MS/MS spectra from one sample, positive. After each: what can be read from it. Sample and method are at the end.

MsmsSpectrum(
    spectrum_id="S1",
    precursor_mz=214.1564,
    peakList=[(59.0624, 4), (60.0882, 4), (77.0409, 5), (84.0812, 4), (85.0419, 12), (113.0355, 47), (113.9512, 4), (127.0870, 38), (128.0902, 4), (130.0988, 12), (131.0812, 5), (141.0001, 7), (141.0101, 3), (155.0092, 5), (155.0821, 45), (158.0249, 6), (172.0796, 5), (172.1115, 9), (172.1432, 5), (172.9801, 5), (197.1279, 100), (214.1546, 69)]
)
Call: Low-mass fragments fit 131.0812 C5H11N2O2+, 127.0870 C6H11N2O+. RT = 0.1 min

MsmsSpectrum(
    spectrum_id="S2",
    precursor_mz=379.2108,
    peakList=[(55.0605, 4), (57.0743, 4), (71.0880, 8), (101.0604, 13, "C5H9O2+"), (113.1360, 8), (149.0238, 100, "C8H5O3+"), (154.9326, 7), (195.0359, 7), (214.9554, 40), (217.0173, 6), (249.0751, 8, "C13H13O5+"), (256.9374, 5), (256.9666, 9), (256.9990, 9), (258.9433, 5), (258.9680, 7), (261.1479, 8, "C16H21O3+"), (278.1488, 7), (296.1628, 6), (318.9813, 9), (337.1938, 4), (379.2093, 9, "precursor")]
)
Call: Best ion formula, uncertain: C21H31O6+. Likely class: Benzene and substituted derivatives. Confidence 0.59. RT = 0.1 min

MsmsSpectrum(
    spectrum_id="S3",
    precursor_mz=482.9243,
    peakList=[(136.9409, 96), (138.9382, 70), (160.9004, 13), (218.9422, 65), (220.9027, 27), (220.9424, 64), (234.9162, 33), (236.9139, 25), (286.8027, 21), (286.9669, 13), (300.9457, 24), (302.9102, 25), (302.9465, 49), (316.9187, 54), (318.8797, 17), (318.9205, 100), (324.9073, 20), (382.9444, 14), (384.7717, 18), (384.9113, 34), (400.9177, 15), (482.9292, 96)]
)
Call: Reads as inorganic or metal-containing ion. Confidence 0.80. RT = 0.4 min

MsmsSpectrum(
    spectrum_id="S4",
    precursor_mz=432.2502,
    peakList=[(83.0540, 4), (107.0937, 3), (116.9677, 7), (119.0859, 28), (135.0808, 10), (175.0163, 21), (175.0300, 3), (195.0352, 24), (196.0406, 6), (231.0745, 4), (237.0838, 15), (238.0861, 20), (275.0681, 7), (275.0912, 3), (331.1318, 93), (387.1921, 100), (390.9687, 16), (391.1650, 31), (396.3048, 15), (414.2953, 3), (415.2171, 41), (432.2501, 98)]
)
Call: Low-mass fragments fit 135.0808 C9H11O+, 119.0859 C9H11+. RT = 0.7 min

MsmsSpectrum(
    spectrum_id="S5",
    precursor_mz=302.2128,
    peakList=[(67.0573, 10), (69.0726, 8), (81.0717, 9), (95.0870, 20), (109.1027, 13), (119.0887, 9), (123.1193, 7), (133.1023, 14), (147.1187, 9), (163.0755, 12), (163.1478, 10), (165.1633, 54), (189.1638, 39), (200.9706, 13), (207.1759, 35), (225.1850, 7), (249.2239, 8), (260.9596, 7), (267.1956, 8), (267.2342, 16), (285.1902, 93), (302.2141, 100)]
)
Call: Low-mass fragments fit 165.1633 C12H21+, 163.1478 C12H19+. RT = 0.8 min

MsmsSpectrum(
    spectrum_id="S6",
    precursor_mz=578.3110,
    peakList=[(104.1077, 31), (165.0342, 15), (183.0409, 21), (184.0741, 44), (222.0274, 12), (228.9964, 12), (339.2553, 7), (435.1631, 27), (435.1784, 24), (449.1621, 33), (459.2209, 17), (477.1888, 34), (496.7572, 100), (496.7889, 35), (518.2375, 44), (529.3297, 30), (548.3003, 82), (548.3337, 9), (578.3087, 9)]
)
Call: Neutral losses: CH2O to 548.3003. Low-mass fragments fit 104.1077 C5H14NO+. Commonly read as 104.1077 (choline), though other structures fit. RT = 2.0 min

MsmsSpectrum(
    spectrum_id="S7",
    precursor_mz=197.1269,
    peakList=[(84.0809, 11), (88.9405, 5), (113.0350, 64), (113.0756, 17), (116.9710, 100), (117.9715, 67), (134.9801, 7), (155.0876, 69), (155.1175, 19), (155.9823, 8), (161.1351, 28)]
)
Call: Neutral losses: C2H2O to 155.1175. Low-mass fragments fit 84.0809 C5H10N+. RT = 2.3 min

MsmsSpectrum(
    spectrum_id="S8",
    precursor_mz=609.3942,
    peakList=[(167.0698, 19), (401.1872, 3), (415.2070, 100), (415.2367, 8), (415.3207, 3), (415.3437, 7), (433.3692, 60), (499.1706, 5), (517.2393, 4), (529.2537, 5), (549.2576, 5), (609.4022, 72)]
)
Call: Candidate ion formulas, none certain: C29H57N2O11+ (score 0.13, explains 67%). RT = 3.1 min

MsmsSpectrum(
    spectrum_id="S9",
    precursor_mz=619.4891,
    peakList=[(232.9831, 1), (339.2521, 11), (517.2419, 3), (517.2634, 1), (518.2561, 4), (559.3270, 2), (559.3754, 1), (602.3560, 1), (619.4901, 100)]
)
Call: Best ion formula, uncertain: C36H68NaO6+. This scan alone may not settle the call. Confidence 0.82. RT = 3.2 min

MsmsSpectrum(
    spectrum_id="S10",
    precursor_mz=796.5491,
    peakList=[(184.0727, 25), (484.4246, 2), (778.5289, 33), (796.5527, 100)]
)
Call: Best ion formula, uncertain: C44H79NO9P+. RT = 4.1 min

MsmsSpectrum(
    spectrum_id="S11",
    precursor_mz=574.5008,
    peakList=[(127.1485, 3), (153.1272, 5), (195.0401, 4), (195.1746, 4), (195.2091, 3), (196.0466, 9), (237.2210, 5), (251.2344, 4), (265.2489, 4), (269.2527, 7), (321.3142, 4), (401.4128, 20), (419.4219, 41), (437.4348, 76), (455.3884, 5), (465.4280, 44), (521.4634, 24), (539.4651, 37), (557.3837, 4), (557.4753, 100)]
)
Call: Neutral losses: NH3 to 557.4753, H2O + NH3 to 539.4651. RT = 4.2 min

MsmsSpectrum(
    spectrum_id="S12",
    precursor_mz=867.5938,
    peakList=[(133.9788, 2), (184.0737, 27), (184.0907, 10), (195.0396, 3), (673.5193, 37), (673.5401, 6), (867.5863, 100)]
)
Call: A weak lead: PC 40:6;O2, C48H84NO10P, [M+H]+. What was isolated is the M+1 isotope of that ion. Confidence 0.52. RT = 4.6 min

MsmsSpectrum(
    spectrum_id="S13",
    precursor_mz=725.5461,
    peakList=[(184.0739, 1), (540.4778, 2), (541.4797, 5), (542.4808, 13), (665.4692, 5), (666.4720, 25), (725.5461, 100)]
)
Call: A weak lead: SM 34:2;O2, C39H77N2O6P, [M+Na]+. What was isolated is the M+2 isotope of that ion. Confidence 0.67. RT = 5.3 min

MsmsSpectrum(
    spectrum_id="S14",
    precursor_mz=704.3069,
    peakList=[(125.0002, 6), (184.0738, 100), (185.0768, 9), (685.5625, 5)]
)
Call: Not annotated. RT = 5.8 min

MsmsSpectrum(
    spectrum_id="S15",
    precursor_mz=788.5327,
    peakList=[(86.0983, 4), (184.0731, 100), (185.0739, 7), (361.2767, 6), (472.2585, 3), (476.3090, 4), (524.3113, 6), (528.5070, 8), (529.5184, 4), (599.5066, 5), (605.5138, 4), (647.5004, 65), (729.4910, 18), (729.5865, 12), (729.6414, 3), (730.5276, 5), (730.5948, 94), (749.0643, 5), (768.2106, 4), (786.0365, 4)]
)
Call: Probably PS 36:3, C42H76NO10P, as [M+H]+. What was isolated is the M+2 isotope of that ion. Confidence 0.74. RT = 6.0 min

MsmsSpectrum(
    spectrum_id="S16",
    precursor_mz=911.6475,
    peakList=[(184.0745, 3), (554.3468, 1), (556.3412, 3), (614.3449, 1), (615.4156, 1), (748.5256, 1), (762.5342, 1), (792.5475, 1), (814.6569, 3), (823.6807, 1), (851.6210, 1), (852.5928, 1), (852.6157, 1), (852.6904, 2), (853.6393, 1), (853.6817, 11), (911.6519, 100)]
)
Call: Best ion formula, uncertain: C50H92N2O10P+. This scan alone may not settle the call. RT = 7.9 min

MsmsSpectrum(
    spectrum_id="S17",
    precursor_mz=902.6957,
    peakList=[(184.0736, 14, "C5H15NO4P+"), (843.5438, 1), (843.5954, 1), (844.6906, 1), (899.7983, 2), (899.8879, 1), (902.6957, 100, "precursor")]
)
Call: [M+H]+ of PC O-46:7, C54H96NO7P. This scan alone may not settle the call. Confidence 0.91. RT = 8.0 min

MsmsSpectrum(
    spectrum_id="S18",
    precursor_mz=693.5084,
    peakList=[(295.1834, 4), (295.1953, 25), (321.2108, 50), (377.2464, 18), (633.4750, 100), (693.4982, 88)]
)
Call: Candidate ion formulas, none certain: C36H75N2O6P2+ (score 0.08, explains 100%). RT = 8.0 min

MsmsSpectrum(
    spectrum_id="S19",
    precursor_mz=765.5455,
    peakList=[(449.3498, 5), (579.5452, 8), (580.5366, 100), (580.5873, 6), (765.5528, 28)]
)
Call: Best ion formula, uncertain: C40H79NO10P+. What was isolated is the M+1 isotope of that ion. Confidence 0.50. RT = 8.6 min

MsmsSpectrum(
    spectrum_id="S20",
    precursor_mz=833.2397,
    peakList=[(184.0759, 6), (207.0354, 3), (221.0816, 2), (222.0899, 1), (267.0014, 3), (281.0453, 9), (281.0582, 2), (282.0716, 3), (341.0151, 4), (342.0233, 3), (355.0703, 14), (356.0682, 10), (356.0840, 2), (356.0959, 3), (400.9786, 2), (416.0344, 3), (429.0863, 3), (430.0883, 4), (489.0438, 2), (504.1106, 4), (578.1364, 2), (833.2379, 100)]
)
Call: Reads as siloxane background ion. Confidence 0.95. RT = 9.0 min

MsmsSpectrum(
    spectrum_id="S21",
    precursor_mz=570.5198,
    peakList=[(142.1601, 24, "C9H20N+"), (165.0903, 77, "C10H13O2+"), (165.8185, 3), (179.1064, 3), (205.1254, 3), (371.2308, 5), (382.2839, 3), (429.3717, 18, "C29H49O2+"), (553.4209, 5), (570.5275, 100, "precursor")]
)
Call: Best ion formula, uncertain: C38H68NO2+. This scan alone may not settle the call. Confidence 0.71. RT = 9.3 min

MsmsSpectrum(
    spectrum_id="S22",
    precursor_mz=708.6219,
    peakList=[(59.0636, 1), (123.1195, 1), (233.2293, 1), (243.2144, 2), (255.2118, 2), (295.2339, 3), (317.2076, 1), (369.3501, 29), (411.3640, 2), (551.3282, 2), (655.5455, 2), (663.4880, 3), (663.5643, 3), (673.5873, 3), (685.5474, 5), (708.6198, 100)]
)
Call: Neutral losses: H2O + NH3 to 673.5873, C2H7N to 663.5643. RT = 9.4 min

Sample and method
Source given for the study: Homo sapiens/Rattus norvegicus
Study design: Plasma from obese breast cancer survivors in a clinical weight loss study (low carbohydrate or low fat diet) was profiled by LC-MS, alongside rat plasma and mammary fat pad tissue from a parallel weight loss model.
Method: QTOF positive mode
Data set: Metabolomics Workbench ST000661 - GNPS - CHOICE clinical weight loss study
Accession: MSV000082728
